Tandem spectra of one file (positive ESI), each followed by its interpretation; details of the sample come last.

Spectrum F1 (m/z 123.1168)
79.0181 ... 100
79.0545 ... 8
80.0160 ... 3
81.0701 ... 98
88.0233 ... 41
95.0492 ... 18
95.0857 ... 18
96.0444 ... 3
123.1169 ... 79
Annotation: Ion formula C9H15+; adduct and structure open. Eluted at 111 s.

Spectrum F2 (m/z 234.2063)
84.9601 ... 3
86.0604 ... 3 C4H8NO+
97.0648 ... 21 C6H9O+
122.0806 ... 3 C4H12NO3+
129.0912 ... 3
157.0860 ... 48
186.1847 ... 32 C11H24NO+ (loss of CH4O2)
210.9508 ... 4
217.1065 ... 3
234.2061 ... 100 C12H28NO3+ (precursor)
Annotation: Ion formula probably C12H28NO3+. Eluted at 167 s.

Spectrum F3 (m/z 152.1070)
134.0964 ... 12 C9H12N+ (loss of H2O)
135.1041 ... 100 C9H13N+•
137.0834 ... 39 C8H11NO+•
152.1069 ... 51 C9H14NO+ (precursor)
Annotation: Likely formula C9H13NO ([M+H]+, ion C9H14NO+). Eluted at 53 s.

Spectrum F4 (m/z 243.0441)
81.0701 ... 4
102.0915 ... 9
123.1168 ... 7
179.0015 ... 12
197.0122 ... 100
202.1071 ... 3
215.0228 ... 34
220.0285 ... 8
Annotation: No formula scored well. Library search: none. Eluted at 143 s.

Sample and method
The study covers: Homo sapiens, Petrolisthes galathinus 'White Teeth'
Mass spectrometer: Q Exactive
Preparation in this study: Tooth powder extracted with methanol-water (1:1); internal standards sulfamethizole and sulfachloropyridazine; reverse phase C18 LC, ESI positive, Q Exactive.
Sample metadata: method: C18 reverse phase, ESI positive, Q Exactive; extract: methanol-water (1:1)
Data set: phase2 1000 teeth
Accession: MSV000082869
